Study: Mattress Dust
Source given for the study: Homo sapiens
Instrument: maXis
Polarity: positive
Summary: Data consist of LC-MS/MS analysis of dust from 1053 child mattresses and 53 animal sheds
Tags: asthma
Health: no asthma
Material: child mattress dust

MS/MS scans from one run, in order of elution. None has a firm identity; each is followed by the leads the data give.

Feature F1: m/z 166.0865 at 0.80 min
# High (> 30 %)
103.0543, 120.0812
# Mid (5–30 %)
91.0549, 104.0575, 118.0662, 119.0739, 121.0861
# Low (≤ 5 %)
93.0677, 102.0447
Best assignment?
Tentatively Phenylalanine, NC(Cc1ccccc1)C(=O)O (C9H11NO2, [M+H]+). Confidence 0.67.
Annotated peaks: m/z 91.0549 C7H7+ (loss of C2H5NO2); m/z 103.0543 C8H7+ (loss of CH5NO2); m/z 118.0662 C8H8N+ (loss of CH4O2); m/z 120.0812 C8H10N+ (loss of CH2O2)
Candidates for C9H11NO2 [M+H]+, with the chance of each: Phenylalanine, NC(Cc1ccccc1)C(=O)O: 0.67; not listed: 0.33

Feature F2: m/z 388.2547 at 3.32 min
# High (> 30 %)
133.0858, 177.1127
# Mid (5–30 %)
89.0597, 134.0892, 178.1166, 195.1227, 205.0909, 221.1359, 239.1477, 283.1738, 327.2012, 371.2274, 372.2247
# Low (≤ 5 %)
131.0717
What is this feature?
[M+NH4]+ of C16H34O9, probably Octaethylene glycol, OCCOCCOCCOCCOCCOCCOCCOCCO. Class: Organooxygen compounds. Confidence 0.90.
Annotated peaks: m/z 89.0597 C4H9O2+ (*CCOCCO); m/z 131.0717 C6H11O3+; m/z 195.1227 C8H19O5+ (*OCCOCCOCCOCCO); m/z 239.1477 C10H23O6+ (*OCCOCCOCCOCCOCCO); m/z 283.1738 C12H27O7+ (*OCCOCCOCCOCCOCCOCCO); m/z 327.2012 C14H31O8+ (*OCCOCCOCCOCCOCCOCCOCCO); m/z 371.2274 C16H35O9+ (loss of NH3); m/z 372.2247 C15H34NO9+ (loss of CH4)
Candidates for C16H34O9 [M+NH4]+, with the chance of each: Octaethylene glycol, OCCOCCOCCOCCOCCOCCOCCOCCO: 0.90; not listed: 0.10

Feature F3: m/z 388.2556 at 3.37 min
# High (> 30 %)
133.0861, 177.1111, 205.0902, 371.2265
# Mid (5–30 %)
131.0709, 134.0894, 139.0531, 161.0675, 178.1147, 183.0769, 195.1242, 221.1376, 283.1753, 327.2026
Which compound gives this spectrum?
Ion C16H38NO9+, likely [M+NH4]+ of C16H34O9; structure open. Confidence 0.71.
Annotated peaks: m/z 131.0709 C6H11O3+; m/z 139.0531 C11H7+; m/z 195.1242 C8H19O5+; m/z 283.1753 C12H27O7+; m/z 327.2026 C14H31O8+ (loss of C2H7NO); m/z 371.2265 C16H35O9+ (loss of NH3)
Candidates for C16H34O9 [M+NH4]+, with the chance of each: Octaethylene glycol, OCCOCCOCCOCCOCCOCCOCCOCCO: 0.30; not listed: 0.70

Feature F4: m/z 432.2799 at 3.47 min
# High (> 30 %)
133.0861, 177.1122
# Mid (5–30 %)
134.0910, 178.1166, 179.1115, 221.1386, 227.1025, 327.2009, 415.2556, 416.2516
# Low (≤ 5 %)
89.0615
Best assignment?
[M+NH4]+ of C18H38O10, probably Nonaethylene glycol, OCCOCCOCCOCCOCCOCCOCCOCCOCCO. Class: Organooxygen compounds. Confidence 0.89.
Annotated peaks: m/z 89.0615 C4H9O2+ (*CCOCCO); m/z 221.1386 C10H21O5+ (*CCOCCOCCOCCOCCO); m/z 327.2009 C14H31O8+ (*OCCOCCOCCOCCOCCOCCOCCO); m/z 415.2556 C18H39O10+ (loss of NH3); m/z 416.2516 C17H38NO10+ (loss of CH4)
Candidates for C18H38O10 [M+NH4]+, with the chance of each: Nonaethylene glycol, OCCOCCOCCOCCOCCOCCOCCOCCOCCO: 0.89; not listed: 0.11

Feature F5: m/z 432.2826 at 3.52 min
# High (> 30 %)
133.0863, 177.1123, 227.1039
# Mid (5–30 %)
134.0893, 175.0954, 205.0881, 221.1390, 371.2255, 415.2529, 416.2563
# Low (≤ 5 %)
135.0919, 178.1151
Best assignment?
Tentatively Nonaethylene glycol, OCCOCCOCCOCCOCCOCCOCCOCCOCCO (C18H38O10, [M+NH4]+). Class: Organooxygen compounds. Confidence 0.68.
Annotated peaks: m/z 175.0954 C8H15O4+; m/z 221.1390 C10H21O5+; m/z 227.1039 C15H15O2+; m/z 371.2255 C16H35O9+ (loss of C2H7NO); m/z 415.2529 C18H39O10+ (loss of NH3)
Candidates for C18H38O10 [M+NH4]+, with the chance of each: Nonaethylene glycol, OCCOCCOCCOCCOCCOCCOCCOCCOCCO: 0.68; not listed: 0.32

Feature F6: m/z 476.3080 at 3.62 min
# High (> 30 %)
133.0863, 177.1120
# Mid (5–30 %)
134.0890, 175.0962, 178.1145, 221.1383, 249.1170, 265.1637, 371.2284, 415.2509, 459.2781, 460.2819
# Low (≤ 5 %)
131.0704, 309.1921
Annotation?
[M+NH4]+ of C20H42O11, probably decaethylene glycol, OCCOCCOCCOCCOCCOCCOCCOCCOCCOCCO. Class: Organooxygen compounds. Confidence 0.86.
Annotated peaks: m/z 131.0704 C6H11O3+; m/z 175.0962 C8H15O4+; m/z 221.1383 C10H21O5+ (*CCOCCOCCOCCOCCO); m/z 371.2284 C16H35O9+ (*OCCOCCOCCOCCOCCOCCOCCOCCO); m/z 415.2509 C18H39O10+ (*OCCOCCOCCOCCOCCOCCOCCOCCOCCO); m/z 459.2781 C20H43O11+ (loss of NH3)
Candidates for C20H42O11 [M+NH4]+, with the chance of each: decaethylene glycol, OCCOCCOCCOCCOCCOCCOCCOCCOCCOCCO: 0.86; not listed: 0.14

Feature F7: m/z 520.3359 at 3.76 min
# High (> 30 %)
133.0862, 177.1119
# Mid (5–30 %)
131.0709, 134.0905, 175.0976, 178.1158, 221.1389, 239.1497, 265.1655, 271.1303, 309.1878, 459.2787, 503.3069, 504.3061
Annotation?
[M+NH4]+ of C22H46O12, probably undecaethylene glycol, OCCOCCOCCOCCOCCOCCOCCOCCOCCOCCOCCO. Class: Organooxygen compounds. A better scan would help confirm this. Confidence 0.73.
Annotated peaks: m/z 131.0709 C6H11O3+; m/z 175.0976 C8H15O4+; m/z 221.1389 C10H21O5+ (*CCOCCOCCOCCOCCO); m/z 239.1497 C10H23O6+ (*OCCOCCOCCOCCOCCO); m/z 265.1655 C12H25O6+ (*CCOCCOCCOCCOCCOCCO); m/z 271.1303 C17H19O3+; m/z 459.2787 C20H43O11+ (*OCCOCCOCCOCCOCCOCCOCCOCCOCCOCCO); m/z 503.3069 C22H47O12+ (loss of NH3); m/z 504.3061 C21H46NO12+ (loss of CH4)
Candidates for C22H46O12 [M+NH4]+, with the chance of each: undecaethylene glycol, OCCOCCOCCOCCOCCOCCOCCOCCOCCOCCOCCO: 0.73; not listed: 0.27

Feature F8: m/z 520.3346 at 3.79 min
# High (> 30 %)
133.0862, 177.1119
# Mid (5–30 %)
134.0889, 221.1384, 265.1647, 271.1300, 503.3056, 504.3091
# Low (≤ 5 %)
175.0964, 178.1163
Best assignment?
[M+NH4]+ of C22H46O12, probably undecaethylene glycol, OCCOCCOCCOCCOCCOCCOCCOCCOCCOCCOCCO. Class: Organooxygen compounds. A better scan would help confirm this. Confidence 0.81.
Annotated peaks: m/z 175.0964 C8H15O4+; m/z 221.1384 C10H21O5+ (*CCOCCOCCOCCOCCO); m/z 265.1647 C12H25O6+ (*CCOCCOCCOCCOCCOCCO); m/z 271.1300 C17H19O3+; m/z 503.3056 C22H47O12+ (loss of NH3)
Candidates for C22H46O12 [M+NH4]+, with the chance of each: undecaethylene glycol, OCCOCCOCCOCCOCCOCCOCCOCCOCCOCCOCCO: 0.81; not listed: 0.19

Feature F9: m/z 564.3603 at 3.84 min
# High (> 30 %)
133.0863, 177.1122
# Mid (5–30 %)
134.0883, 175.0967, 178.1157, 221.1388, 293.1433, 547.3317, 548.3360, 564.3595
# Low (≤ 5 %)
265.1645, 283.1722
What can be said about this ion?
[M+NH4]+ of C24H50O13, probably dodecaethylene glycol, OCCOCCOCCOCCOCCOCCOCCOCCOCCOCCOCCOCCO. Class: Organooxygen compounds. Confidence 0.82.
Annotated peaks: m/z 175.0967 C8H15O4+; m/z 221.1388 C10H21O5+ (*CCOCCOCCOCCOCCO); m/z 265.1645 C12H25O6+ (*CCOCCOCCOCCOCCOCCO); m/z 547.3317 C24H51O13+ (loss of NH3); m/z 564.3595 C24H54NO13+ precursor
Candidates for C24H50O13 [M+NH4]+, with the chance of each: dodecaethylene glycol, OCCOCCOCCOCCOCCOCCOCCOCCOCCOCCOCCOCCO: 0.82; not listed: 0.18

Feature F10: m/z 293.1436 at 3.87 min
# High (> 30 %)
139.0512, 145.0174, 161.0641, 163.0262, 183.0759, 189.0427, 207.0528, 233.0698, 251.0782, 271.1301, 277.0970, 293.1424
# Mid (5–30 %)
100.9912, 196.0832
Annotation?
Probably not a sample metabolite as such: calcium adduct ion, CaC15H25O3+. Confidence 0.55.

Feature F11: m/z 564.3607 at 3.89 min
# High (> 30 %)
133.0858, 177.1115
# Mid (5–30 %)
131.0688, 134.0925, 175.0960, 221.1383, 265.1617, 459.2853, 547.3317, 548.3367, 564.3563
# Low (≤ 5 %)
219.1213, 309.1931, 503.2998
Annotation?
[M+NH4]+ of C24H50O13, probably dodecaethylene glycol, OCCOCCOCCOCCOCCOCCOCCOCCOCCOCCOCCOCCO. Class: Organooxygen compounds. Confidence 0.89.
Annotated peaks: m/z 131.0688 C6H11O3+; m/z 175.0960 C8H15O4+; m/z 219.1213 C10H19O5+; m/z 221.1383 C10H21O5+ (*CCOCCOCCOCCOCCO); m/z 265.1617 C12H25O6+ (*CCOCCOCCOCCOCCOCCO); m/z 547.3317 C24H51O13+ (loss of NH3); m/z 564.3563 C24H54NO13+ precursor
Candidates for C24H50O13 [M+NH4]+, with the chance of each: dodecaethylene glycol, OCCOCCOCCOCCOCCOCCOCCOCCOCCOCCOCCOCCO: 0.89; not listed: 0.11

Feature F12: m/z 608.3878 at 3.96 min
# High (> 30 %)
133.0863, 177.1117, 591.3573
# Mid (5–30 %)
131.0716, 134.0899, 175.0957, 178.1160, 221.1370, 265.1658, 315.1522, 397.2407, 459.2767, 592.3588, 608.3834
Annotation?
[M+NH4]+ of C26H54O14, probably HO-PEG13-OH, OCCOCCOCCOCCOCCOCCOCCOCCOCCOCCOCCOCCOCCO. Class: Organooxygen compounds. Confidence 0.74.
Annotated peaks: m/z 131.0716 C6H11O3+; m/z 175.0957 C8H15O4+; m/z 221.1370 C10H21O5+ (*CCOCCOCCOCCOCCO); m/z 265.1658 C12H25O6+ (*CCOCCOCCOCCOCCOCCO); m/z 459.2767 C20H43O11+ (*OCCOCCOCCOCCOCCOCCOCCOCCOCCOCCO); m/z 591.3573 C26H55O14+ (loss of NH3); m/z 608.3834 C26H58NO14+ precursor
Candidates for C26H54O14 [M+NH4]+, with the chance of each: HO-PEG13-OH, OCCOCCOCCOCCOCCOCCOCCOCCOCCOCCOCCOCCOCCO: 0.74; not listed: 0.26

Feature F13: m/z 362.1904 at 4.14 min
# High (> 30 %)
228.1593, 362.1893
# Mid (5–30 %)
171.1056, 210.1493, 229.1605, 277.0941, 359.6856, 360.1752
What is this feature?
Candidate ion formulas, none certain: C19H28N3O2S+ 0.08.

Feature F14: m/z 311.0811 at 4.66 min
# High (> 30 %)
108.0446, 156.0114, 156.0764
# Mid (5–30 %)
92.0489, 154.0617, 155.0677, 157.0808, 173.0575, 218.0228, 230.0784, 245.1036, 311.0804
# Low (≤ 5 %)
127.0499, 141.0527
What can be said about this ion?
[M+H]+ of C12H14N4O4S, probably Sulfadimethoxine, COc1cc(NS(=O)(=O)c2ccc(N)cc2)nc(OC)n1. Class: Benzene and substituted derivatives. Confidence 0.79.
Annotated peaks: m/z 92.0489 C6H6N+ (*c1ccc(N)cc1); m/z 108.0446 C6H6NO+; m/z 127.0499 C5H7N2O2+; m/z 154.0617 C6H8N3O2+ (*Nc1cc(OC)nc(OC)n1); m/z 156.0114 C6H6NO2S+ (*S(=O)(=O)c1ccc(N)cc1); m/z 156.0764 C6H10N3O2+ (*Nc1cc(OC)nc(OC)n1); m/z 218.0228 C6H8N3O4S+ (*S(=O)(=O)Nc1cc(OC)nc(OC)n1); m/z 245.1036 C12H13N4O2+ (loss of H2O2S); m/z 311.0804 C12H15N4O4S+ precursor
Candidates for C12H14N4O4S [M+H]+, with the chance of each: Sulfadimethoxine, COc1cc(NS(=O)(=O)c2ccc(N)cc2)nc(OC)n1: 0.79; sulphamoprine, COc1cc(OC)nc(NS(=O)(=O)c2ccc(N)cc2)n1: 0.09; Sulfadoxine, COc1ncnc(NS(=O)(=O)c2ccc(N)cc2)c1OC: 0.05; not listed: 0.07

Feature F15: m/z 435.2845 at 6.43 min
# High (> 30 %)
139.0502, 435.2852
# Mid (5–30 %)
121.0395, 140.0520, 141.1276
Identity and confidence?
Ion C24H39N2O5+, likely [M+H]+ of C24H38N2O5; structure open. Confidence 0.82.
Annotated peaks: m/z 121.0395 C6H5N2O+; m/z 139.0502 C6H7N2O2+; m/z 141.1276 C9H17O+; m/z 435.2852 C24H39N2O5+ precursor
Candidates for C24H38N2O5 [M+H]+, with the chance of each: O=C(O)CCCCCCCCCCCCCCCCC(=O)Nc1ncccc1C(=O)O (in silico): 0.11; not listed: 0.89
